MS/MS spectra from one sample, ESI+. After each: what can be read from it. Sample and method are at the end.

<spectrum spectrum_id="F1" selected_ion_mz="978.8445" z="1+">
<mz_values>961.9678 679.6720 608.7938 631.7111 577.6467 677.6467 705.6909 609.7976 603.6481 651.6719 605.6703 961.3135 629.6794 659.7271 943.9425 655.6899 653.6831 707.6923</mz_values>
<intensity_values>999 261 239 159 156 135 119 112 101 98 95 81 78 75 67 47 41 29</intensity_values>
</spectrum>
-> Tentative composition C63H112NO6+. RT = 71.2 min

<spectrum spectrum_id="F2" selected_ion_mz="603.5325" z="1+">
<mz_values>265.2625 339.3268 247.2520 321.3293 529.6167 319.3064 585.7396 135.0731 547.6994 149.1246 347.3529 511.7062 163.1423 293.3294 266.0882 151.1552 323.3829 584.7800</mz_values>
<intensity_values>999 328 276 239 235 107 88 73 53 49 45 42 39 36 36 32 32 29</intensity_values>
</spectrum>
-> Composition C39H71O4+; not identified further. A better scan would help confirm this. RT = 71.3 min

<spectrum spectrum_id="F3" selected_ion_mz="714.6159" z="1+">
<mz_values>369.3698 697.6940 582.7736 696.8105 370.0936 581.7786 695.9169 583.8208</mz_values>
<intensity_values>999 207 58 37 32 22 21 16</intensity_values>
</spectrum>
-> Likely the lipid CE 22:6 (C49H76O2, [M+NH4]+). A better scan would help confirm this. RT = 71.3 min.
Annotated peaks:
369.3698: C24H49O2+

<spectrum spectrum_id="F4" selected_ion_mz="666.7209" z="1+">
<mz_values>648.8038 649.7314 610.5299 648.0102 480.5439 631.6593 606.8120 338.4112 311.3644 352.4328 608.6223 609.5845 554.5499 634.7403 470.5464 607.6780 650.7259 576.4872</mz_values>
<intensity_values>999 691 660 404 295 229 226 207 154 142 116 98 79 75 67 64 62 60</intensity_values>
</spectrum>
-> Likely inorganic or metal-containing ion. RT = 71.3 min

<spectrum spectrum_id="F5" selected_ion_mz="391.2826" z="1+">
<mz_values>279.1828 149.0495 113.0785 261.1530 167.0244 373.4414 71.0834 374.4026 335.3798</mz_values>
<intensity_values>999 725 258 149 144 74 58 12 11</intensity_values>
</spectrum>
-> Likely siloxane background ion. A better scan would help confirm this. RT = 71.5 min

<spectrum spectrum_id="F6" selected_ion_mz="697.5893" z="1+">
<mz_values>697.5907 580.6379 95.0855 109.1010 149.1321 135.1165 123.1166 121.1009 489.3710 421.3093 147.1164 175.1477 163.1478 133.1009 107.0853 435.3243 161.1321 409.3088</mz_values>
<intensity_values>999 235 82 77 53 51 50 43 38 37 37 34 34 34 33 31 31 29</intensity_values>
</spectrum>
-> Low-mass fragments fit 163.1478 C12H19+, 161.1321 C12H17+, 149.1321 C11H17+, 147.1164 C11H15+, 135.1165 C10H15+, 133.1009 C10H13+, 123.1166 C9H15+, 121.1009 C9H13+, 109.1010 C8H13+, 107.0853 C8H11+, 95.0855 C7H11+. RT = 71.5 min

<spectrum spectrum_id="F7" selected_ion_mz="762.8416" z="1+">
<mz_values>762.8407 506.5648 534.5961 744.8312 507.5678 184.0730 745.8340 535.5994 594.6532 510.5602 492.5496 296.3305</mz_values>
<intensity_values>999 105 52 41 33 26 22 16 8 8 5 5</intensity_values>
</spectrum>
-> [M]+ of C52H108NO; a weak lead is hexadecyl-hydroxy-dioctadecylazanium, CCCCCCCCCCCCCCCCCC[N+](O)(CCCCCCCCCCCCCCCC)CCCCCCCCCCCCCCCCCC or something close to it. RT = 71.9 min.
Annotated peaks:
762.8407: precursor
744.8312: C52H106N+ (H2O lost)
594.6532: C40H84NO+ (C12H24 lost)
534.5961: C37H76N+
510.5602: C34H72NO+
506.5648: C35H72N+
492.5496: C34H70N+
296.3305: C20H42N+
Chance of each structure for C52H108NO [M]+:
hexadecyl-hydroxy-dioctadecylazanium, CCCCCCCCCCCCCCCCCC[N+](O)(CCCCCCCCCCCCCCCC)CCCCCCCCCCCCCCCCCC, p=69%
something else, p=31%

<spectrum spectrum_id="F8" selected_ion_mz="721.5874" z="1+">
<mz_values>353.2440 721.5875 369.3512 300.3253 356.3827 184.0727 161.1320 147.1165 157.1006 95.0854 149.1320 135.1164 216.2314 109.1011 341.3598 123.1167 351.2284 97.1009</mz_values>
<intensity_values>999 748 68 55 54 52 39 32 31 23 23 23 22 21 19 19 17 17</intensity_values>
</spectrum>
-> Tentatively the lipid CE 22:5 (C49H78O2, [M+Na]+). RT = 72.0 min.
Annotated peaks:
721.5875: precursor
369.3512: C27H45+
353.2440: C22H34NaO2+

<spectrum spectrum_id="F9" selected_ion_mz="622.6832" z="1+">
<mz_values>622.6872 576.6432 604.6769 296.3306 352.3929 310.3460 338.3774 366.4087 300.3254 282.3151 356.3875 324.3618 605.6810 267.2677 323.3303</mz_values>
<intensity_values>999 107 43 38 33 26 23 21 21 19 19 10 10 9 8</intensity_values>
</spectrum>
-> Likely formula C42H87NO ([M+H]+, ion C42H88NO+). RT = 72.1 min.
Annotated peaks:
622.6872: precursor
604.6769: C42H86N+ (H2O lost)
576.6432: C40H82N+ (C2H6O lost)
366.4087: C25H52N+
356.3875: C23H50NO+
352.3929: C24H50N+
338.3774: C23H48N+
324.3618: C22H46N+
323.3303: C22H43O+
310.3460: C21H44N+
300.3254: C19H42NO+
296.3306: C20H42N+
282.3151: C19H40N+
267.2677: C18H35O+

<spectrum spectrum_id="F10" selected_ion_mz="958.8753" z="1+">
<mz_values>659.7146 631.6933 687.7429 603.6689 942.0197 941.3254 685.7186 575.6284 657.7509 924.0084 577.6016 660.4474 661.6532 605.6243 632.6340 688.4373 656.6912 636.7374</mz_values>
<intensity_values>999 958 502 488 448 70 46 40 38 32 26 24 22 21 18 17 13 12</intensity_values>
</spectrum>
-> Tentative composition C61H116NO6+. A better scan would help confirm this. RT = 72.3 min

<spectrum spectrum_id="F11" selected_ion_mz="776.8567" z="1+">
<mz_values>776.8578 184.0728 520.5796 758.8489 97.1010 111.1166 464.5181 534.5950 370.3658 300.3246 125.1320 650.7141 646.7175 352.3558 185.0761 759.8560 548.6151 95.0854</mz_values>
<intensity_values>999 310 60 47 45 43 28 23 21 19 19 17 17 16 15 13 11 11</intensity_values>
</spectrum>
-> Mass differences fit H2O to 758.8489. Low-mass fragments fit 125.1320 C9H17+, 111.1166 C8H15+, 97.1010 C7H13+. RT = 72.5 min

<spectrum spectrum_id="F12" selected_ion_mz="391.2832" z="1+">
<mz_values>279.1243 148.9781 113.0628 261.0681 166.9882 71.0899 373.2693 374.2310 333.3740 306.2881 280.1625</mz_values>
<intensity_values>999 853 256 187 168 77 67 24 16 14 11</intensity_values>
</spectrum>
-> Tentative composition C22H40NaO4+. A better scan would help confirm this. Much of the strong signal is not assigned to this ion. RT = 72.6 min

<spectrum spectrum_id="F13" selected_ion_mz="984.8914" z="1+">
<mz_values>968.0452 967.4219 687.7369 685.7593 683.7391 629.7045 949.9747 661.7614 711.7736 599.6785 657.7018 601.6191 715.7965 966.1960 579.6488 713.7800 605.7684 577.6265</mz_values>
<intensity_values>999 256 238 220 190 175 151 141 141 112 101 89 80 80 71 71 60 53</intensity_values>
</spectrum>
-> Tentative composition C63H118NO6+. RT = 72.6 min

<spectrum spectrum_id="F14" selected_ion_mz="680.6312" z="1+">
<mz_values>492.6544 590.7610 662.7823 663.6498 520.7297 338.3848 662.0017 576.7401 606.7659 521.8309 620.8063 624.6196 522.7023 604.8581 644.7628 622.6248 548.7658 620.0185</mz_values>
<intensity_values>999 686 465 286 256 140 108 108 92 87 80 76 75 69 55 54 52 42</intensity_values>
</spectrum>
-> Likely inorganic or metal-containing ion. RT = 72.7 min

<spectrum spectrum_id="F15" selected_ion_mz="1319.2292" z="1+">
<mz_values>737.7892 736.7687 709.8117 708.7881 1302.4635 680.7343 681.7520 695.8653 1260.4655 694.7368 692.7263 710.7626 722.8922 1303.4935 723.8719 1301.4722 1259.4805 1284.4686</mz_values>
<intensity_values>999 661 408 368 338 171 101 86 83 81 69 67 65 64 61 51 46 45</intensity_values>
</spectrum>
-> Tentative composition C90H160NO4+. Another ion of the same compound would help confirm this. Much of the strong signal is not assigned to this ion. RT = 72.7 min

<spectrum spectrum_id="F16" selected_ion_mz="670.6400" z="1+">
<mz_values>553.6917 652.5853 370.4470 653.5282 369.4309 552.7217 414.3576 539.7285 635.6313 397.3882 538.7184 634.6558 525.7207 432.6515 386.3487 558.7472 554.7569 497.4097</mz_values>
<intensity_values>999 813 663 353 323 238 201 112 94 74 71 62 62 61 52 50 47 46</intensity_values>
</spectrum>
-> Likely inorganic or metal-containing ion. RT = 72.8 min

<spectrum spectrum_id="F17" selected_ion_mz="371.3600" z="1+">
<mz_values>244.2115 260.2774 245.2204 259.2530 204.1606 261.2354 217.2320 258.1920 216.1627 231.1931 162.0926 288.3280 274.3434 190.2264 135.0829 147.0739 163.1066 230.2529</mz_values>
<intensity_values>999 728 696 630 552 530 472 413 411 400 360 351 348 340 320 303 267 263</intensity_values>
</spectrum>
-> Low-mass fragments fit 163.1066 C6H15N2O3+. RT = 72.9 min

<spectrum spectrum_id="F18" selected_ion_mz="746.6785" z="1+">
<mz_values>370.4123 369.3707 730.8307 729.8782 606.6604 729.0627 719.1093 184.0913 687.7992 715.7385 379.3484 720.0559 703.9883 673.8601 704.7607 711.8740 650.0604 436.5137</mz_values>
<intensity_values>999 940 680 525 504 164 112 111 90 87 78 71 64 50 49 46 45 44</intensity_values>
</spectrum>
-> Tentative composition C51H88NO2+. RT = 73.2 min

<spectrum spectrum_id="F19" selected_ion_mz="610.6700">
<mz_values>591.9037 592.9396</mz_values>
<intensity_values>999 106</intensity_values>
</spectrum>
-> Likely inorganic or metal-containing ion. RT = 73.6 min

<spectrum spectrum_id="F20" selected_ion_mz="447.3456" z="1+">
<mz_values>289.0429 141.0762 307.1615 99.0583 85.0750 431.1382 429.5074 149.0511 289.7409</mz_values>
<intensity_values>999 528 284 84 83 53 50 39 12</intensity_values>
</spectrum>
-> Low-mass fragments fit 141.0762 C5H9N4O+, 85.0750 C4H9N2+. RT = 74.7 min

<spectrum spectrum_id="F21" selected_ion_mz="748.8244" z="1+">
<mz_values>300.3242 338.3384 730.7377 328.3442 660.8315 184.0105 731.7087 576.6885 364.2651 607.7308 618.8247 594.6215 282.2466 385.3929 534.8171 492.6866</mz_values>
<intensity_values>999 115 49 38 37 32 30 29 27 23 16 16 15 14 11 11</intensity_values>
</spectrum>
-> Ranked ion formulas (unconfirmed): C51H106NO+ (29% of fragment height). RT = 75.8 min

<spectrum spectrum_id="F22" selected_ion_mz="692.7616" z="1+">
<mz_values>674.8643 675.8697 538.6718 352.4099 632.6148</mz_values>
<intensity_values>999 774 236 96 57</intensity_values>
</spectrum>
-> Likely inorganic or metal-containing ion. RT = 76.1 min

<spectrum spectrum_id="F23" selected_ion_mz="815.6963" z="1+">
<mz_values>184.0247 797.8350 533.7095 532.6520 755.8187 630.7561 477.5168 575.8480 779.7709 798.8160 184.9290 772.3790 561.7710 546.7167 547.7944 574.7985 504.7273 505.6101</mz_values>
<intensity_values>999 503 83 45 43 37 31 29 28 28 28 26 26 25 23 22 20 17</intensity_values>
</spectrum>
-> Tentative composition C47H96N2O6P+. A better scan would help confirm this. RT = 76.1 min

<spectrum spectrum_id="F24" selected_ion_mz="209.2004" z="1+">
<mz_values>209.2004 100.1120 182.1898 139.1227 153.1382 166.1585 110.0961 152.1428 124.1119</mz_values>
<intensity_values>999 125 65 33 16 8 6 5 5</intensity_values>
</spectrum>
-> Likely formula C13H24N2 ([M+H]+, ion C13H25N2+). RT = 76.1 min.
Annotated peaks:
209.2004: precursor
182.1898: C12H24N+ (HCN lost)
166.1585: C11H20N+ (C2H5N lost)
153.1382: C9H17N2+ (C4H8 lost)
152.1428: C10H18N+ (C3H7N lost)
139.1227: C8H15N2+ (C5H10 lost)
124.1119: C8H14N+ (C5H11N lost)
110.0961: C7H12N+ (C6H13N lost)
100.1120: C6H14N+ (C7H11N lost)

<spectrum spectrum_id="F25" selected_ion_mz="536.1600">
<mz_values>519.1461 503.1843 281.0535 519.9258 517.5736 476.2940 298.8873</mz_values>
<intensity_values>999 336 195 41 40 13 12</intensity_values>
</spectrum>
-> Likely siloxane background ion. A better scan would help confirm this. RT = 76.8 min

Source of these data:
Source: Homo sapiens
Mass spectrometer: LTQ Orbitrap Velos
Study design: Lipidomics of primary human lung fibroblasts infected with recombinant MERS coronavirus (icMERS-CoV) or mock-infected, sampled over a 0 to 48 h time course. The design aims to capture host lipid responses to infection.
Sample metadata: material: primary lung fibroblasts; time: 24 h; treatment: icMERS-CoV infection; method: lipidomics LC-MS/MS, HSST3 column, positive mode
Title: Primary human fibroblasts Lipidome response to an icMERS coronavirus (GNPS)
